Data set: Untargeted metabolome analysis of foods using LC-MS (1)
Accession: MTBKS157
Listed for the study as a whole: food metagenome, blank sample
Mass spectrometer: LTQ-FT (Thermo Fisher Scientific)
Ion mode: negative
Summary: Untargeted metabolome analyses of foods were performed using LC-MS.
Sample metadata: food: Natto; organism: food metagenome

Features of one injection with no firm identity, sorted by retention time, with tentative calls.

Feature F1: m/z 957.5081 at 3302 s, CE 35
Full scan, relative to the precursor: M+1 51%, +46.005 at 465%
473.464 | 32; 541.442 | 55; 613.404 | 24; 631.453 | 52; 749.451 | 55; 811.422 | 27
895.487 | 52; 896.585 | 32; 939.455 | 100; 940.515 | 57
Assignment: Tentative composition C48H77O19-.

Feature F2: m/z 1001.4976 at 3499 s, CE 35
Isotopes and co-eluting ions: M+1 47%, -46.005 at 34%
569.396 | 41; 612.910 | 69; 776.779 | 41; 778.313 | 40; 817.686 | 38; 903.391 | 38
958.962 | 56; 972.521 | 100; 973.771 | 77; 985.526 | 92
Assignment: Tentative composition C49H77O21-. Much of the strong signal is not assigned to this ion.

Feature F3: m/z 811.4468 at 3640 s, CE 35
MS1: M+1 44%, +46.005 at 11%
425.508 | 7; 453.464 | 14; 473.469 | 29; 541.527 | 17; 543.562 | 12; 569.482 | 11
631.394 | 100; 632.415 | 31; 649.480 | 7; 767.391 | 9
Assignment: Tentative composition C42H67O15-.
Annotated peaks: 767.391: C39H59O15- (C3H8 lost); 631.394: C29H59O14-; 473.469: C33H61O-; 453.464: C30H61O2-

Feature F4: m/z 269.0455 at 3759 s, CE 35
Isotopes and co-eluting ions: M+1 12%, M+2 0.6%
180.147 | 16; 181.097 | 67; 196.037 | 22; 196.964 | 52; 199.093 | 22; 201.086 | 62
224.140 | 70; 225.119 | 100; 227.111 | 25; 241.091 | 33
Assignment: Tentative composition C15H9O5-. A better scan would help confirm this. Much of the strong signal is not assigned to this ion.

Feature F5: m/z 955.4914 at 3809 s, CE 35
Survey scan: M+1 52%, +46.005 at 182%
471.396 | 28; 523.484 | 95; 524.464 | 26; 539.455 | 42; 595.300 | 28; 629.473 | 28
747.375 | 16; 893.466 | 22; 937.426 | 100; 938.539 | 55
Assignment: Tentative composition C48H75O19-. Much of the strong signal is not assigned to this ion.

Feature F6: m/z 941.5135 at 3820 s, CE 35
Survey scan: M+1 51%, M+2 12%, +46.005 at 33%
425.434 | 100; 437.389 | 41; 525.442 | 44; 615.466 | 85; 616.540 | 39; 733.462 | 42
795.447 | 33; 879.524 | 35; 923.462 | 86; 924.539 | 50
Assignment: Tentative composition C48H77O18-.
Annotated peaks: 795.447: C42H67O14-; 615.466: C38H63O6-; 525.442: C39H57-; 425.434: C28H57O2-

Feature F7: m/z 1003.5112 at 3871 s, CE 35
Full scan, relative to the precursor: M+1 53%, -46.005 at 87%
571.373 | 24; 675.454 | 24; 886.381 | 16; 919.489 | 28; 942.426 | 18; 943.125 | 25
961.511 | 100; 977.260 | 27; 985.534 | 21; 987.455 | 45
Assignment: Tentative composition C49H79O21-. Much of the strong signal is not assigned to this ion.

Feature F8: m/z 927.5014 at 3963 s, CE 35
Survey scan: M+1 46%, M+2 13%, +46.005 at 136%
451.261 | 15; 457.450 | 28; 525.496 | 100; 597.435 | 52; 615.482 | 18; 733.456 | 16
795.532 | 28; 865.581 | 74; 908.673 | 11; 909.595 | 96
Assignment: Tentative composition C47H75O18-.

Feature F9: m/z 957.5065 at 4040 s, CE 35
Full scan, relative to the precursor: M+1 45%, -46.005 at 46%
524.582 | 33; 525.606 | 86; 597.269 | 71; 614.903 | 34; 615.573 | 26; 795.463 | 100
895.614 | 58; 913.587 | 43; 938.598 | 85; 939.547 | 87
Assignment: Tentative composition C48H77O19-. Much of the strong signal is not assigned to this ion.

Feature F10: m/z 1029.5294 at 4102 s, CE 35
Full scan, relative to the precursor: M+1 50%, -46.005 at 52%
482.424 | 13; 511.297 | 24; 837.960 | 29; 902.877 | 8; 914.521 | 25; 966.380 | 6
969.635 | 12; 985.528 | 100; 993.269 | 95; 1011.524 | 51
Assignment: Tentative composition C49H69N14O11-.

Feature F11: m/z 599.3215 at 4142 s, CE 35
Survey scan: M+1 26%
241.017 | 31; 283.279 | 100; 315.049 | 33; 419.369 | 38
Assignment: Composition C27H52O12P-; not identified further. A better scan would help confirm this. Much of the strong signal is not assigned to this ion.

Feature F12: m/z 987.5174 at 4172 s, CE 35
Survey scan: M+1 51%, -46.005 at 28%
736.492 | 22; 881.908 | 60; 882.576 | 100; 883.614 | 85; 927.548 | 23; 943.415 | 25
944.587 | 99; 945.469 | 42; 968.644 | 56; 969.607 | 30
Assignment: Tentative composition C49H79O20-. A better scan would help confirm this. Much of the strong signal is not assigned to this ion.

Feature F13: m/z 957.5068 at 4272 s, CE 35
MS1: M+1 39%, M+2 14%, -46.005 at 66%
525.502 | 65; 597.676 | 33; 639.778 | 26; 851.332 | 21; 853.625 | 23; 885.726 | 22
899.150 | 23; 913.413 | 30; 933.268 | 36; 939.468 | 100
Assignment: Tentative composition C48H77O19-. Much of the strong signal is not assigned to this ion.

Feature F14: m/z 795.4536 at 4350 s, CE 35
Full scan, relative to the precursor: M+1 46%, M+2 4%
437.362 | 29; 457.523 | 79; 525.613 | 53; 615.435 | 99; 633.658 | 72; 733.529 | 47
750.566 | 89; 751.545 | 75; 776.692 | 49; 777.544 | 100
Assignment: Tentative composition C42H67O14-. Much of the strong signal is not assigned to this ion.

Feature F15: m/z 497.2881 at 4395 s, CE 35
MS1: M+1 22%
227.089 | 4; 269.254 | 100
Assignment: Tentative composition C23H46O9P-. Much of the strong signal is not assigned to this ion.

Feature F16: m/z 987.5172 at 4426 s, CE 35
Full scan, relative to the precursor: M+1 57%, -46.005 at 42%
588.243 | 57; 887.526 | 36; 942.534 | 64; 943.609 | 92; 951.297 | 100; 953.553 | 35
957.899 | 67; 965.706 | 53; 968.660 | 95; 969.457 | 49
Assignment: Tentative composition C49H79O20-. Much of the strong signal is not assigned to this ion.

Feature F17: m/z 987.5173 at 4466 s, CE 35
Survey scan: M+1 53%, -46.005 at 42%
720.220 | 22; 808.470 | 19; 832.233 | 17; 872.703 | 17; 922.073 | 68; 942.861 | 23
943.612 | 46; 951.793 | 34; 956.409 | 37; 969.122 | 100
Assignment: Tentative composition C49H79O20-. Much of the strong signal is not assigned to this ion.

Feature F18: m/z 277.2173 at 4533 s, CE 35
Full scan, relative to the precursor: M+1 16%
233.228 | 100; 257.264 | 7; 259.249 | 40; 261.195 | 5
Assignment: Tentative composition C18H29O2-.
Annotated peaks: 233.228: C17H29- (CO2 lost)

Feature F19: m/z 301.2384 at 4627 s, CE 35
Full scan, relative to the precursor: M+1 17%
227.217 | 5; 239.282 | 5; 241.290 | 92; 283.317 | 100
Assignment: Tentative composition C17H33O4-. Much of the strong signal is not assigned to this ion.

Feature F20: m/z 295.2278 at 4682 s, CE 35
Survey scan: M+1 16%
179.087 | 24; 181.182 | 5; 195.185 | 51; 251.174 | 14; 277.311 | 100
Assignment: Tentative composition C18H31O3-. Another ion of the same compound would help confirm this. Much of the strong signal is not assigned to this ion.

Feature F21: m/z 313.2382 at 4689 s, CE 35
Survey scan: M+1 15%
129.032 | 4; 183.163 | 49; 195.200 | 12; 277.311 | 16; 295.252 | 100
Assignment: Tentative composition C18H33O4-. A better scan would help confirm this. Much of the strong signal is not assigned to this ion.

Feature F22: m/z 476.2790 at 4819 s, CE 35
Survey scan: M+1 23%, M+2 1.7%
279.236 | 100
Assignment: Tentative composition C23H43NO7P-.

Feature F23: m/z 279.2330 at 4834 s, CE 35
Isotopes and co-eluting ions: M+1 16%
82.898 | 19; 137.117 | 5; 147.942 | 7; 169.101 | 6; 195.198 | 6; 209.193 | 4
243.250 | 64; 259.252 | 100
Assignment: Composition C18H31O2-; not identified further. A better scan would help confirm this. Much of the strong signal is not assigned to this ion.

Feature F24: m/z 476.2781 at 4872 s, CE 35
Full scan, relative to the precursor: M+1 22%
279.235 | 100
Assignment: Tentatively the lipid LPE 18:2 (C23H44NO7P, [M-H]-). A better scan would help confirm this.
Annotated peaks: 279.235: C18H31O2-

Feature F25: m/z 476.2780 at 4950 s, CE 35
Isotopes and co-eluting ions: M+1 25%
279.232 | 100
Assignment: Probably LPE 18:2, C23H44NO7P, as [M-H]-.
Annotated peaks: 279.232: C18H31O2-

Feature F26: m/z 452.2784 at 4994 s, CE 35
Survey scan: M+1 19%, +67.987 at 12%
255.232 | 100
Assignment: Tentatively the lipid LPE 16:0 (C21H44NO7P, [M-H]-).
Annotated peaks: 255.232: C16H31O2-

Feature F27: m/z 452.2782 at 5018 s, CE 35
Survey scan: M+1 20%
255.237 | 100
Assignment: Tentative composition C21H43NO7P-. A better scan would help confirm this.

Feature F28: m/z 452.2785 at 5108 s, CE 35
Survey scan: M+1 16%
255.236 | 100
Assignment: Tentative composition C21H43NO7P-. Much of the strong signal is not assigned to this ion.

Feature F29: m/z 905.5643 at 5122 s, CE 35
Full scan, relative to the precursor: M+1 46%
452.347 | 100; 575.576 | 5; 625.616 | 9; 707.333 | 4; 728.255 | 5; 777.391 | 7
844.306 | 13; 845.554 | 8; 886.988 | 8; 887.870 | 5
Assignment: Tentatively the lipid LPE 16:0 (C21H44NO7P, [2M-H]-). Another ion of the same compound would help confirm this.
Annotated peaks: 707.333: C28H57N2O14P2-

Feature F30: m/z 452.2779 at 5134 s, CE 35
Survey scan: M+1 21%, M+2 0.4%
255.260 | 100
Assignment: Tentative composition C21H43NO7P-. A better scan would help confirm this.

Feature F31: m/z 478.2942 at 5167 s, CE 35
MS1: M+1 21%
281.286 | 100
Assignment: Tentatively the lipid LPE 18:1 (C23H46NO7P, [M-H]-). A better scan would help confirm this.
Annotated peaks: 281.286: C19H37O-

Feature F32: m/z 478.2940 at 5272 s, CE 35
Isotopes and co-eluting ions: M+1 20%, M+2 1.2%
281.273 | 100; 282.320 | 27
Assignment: Tentatively the lipid LPE 18:1 (C23H46NO7P, [M-H]-). A better scan would help confirm this.

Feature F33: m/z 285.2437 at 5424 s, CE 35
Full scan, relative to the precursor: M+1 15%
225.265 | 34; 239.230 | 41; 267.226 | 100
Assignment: Tentative composition C17H33O3-. A better scan would help confirm this. Much of the strong signal is not assigned to this ion.

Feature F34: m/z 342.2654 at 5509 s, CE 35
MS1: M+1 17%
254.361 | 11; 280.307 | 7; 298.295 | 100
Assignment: Tentative composition C19H36NO4-. A better scan would help confirm this. Much of the strong signal is not assigned to this ion.
